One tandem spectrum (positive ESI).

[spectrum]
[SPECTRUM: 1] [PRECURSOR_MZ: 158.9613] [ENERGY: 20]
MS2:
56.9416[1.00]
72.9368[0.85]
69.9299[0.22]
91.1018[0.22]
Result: Reads as inorganic or metal-containing ion. (p = 0.65). Eluted at 19 s.

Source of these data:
Source: Homo sapiens
Acquired on: Bruker TIMS tof MS
Study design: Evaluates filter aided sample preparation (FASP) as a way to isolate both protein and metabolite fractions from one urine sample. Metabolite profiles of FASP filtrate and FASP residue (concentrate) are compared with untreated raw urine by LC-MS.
Extract: untreated raw urine
Material: urine
Sample metadata: factor: Metabolite peak Area; sample source: Urine
Title: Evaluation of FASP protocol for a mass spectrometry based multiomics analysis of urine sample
